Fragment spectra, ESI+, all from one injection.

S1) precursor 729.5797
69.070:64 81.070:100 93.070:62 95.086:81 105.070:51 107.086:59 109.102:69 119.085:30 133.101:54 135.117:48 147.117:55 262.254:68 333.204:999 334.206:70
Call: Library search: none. No formula scored well. Small ions: 109.102 C8H13+, 107.086 C8H11+, 105.070 C8H9+, 95.086 C7H11+, 93.070 C7H9+, 81.070 C6H9+, 69.070 C5H9+. Elutes at 50 s.

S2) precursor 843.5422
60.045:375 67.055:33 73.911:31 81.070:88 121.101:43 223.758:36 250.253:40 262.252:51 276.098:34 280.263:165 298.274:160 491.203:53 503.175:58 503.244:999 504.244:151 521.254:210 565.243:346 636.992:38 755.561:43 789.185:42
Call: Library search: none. No formula scored well. Small ions: 81.070 C6H9+, 60.045 C2H6NO+. Elutes at 50 s.

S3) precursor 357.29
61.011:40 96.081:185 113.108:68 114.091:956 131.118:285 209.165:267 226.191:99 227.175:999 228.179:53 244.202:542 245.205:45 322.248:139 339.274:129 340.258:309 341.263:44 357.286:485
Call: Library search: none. No formula scored well. Small ions: 131.118 C6H15N2O+, 114.091 C6H12NO+, 113.108 C6H13N2+, 96.081 C6H10N+. Elutes at 66 s.

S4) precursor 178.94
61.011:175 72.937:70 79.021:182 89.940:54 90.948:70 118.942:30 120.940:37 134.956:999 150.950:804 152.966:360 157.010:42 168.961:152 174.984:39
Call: Likely inorganic or metal-containing ion. Elutes at 73 s.

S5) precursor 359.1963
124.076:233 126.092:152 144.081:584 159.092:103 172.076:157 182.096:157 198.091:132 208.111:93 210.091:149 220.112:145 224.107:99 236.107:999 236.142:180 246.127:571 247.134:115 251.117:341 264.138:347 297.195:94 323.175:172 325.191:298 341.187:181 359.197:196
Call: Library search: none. No formula scored well. Small ions: 159.092 C10H11N2+, 144.081 C10H10N+, 126.092 C7H12NO+, 124.076 C7H10NO+. Elutes at 75 s.

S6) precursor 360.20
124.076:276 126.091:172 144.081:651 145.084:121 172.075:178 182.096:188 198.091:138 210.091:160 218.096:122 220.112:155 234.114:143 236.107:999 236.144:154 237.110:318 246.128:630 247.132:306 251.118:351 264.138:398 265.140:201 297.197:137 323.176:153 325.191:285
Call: Probably not a sample metabolite as such: calcium adduct ion, CaC15H34N3O2S+. Elutes at 76 s.

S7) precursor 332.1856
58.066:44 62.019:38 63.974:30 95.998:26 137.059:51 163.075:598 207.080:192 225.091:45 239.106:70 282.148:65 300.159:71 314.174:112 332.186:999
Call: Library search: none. No formula scored well. Small ions: 58.066 C3H8N+. Elutes at 78 s.

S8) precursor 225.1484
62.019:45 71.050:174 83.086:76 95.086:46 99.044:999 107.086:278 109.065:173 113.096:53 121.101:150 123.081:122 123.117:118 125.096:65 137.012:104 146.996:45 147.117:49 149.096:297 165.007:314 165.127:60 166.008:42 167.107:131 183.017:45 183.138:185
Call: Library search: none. No formula scored well. Small ions: 165.127 C11H17O+, 149.096 C10H13O+, 125.096 C8H13O+, 123.117 C9H15+, 123.081 C8H11O+, 113.096 C7H13O+, 109.065 C7H9O+, 107.086 C8H11+, 99.044 C5H7O2+, 83.086 C6H11+, 71.050 C4H7O+. Elutes at 82 s.

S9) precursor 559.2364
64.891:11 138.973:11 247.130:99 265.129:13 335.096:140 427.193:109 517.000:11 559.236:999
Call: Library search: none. No formula scored well. Elutes at 82 s.

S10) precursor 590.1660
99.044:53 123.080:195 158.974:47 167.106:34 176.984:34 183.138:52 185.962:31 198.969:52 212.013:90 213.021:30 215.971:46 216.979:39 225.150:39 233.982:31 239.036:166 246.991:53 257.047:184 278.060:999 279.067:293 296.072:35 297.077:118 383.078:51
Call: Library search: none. No formula scored well. Small ions: 123.080 C8H11O+, 99.044 C5H7O2+. Elutes at 83 s.

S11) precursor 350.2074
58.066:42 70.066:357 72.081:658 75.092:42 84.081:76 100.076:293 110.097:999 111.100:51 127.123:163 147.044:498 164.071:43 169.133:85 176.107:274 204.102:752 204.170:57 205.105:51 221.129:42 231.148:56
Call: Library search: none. No formula scored well. Small ions: 169.133 C9H17N2O+, 127.123 C7H15N2+, 110.097 C7H12N+, 100.076 C5H10NO+, 84.081 C5H10N+, 72.081 C4H10N+, 70.066 C4H8N+. Elutes at 94 s.

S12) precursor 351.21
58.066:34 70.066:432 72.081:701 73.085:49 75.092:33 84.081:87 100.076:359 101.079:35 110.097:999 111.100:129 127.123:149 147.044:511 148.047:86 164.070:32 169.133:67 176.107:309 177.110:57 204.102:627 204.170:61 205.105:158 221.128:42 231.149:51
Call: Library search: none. No formula scored well. Small ions: 127.123 C7H15N2+, 110.097 C7H12N+, 100.076 C5H10NO+, 84.081 C5H10N+, 72.081 C4H10N+, 70.066 C4H8N+. Elutes at 95 s.

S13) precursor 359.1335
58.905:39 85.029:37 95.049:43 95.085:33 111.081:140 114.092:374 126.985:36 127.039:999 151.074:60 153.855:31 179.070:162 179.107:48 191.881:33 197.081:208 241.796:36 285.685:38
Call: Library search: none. No formula scored well. Small ions: 127.039 C6H7O3+, 114.092 C6H12NO+, 111.081 C7H11O+. Elutes at 98 s.

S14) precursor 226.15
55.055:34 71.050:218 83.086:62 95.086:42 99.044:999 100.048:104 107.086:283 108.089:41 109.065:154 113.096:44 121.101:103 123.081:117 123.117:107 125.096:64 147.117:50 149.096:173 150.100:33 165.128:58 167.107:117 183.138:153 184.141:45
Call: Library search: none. No formula scored well. Elutes at 99 s.

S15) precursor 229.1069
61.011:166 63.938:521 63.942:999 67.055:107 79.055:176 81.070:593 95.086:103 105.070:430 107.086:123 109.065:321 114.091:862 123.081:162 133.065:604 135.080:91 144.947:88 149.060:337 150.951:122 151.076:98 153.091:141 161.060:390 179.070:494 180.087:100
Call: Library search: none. No formula scored well. Small ions: 151.076 C9H11O2+, 135.080 C9H11O+, 123.081 C8H11O+, 109.065 C7H9O+, 107.086 C8H11+, 105.070 C8H9+, 95.086 C7H11+, 81.070 C6H9+, 79.055 C6H7+, 67.055 C5H7+. Elutes at 101 s.

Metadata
Source: Euphorbiaceae
Instrument: Q-Exactive Plus
Study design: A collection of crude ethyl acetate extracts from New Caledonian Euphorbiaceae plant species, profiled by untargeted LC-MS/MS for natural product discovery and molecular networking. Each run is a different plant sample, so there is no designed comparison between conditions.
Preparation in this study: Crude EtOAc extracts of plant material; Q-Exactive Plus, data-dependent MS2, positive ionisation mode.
Setting: New Caledonia
Extract: ethyl acetate
Method: Q-Exactive Plus, ddMS2, positive mode
Material: plant crude extract
Dataset: New Caledonian Euphorbiaceae part1
Keywords: euphorbiaceae, new-caledonia
Accession: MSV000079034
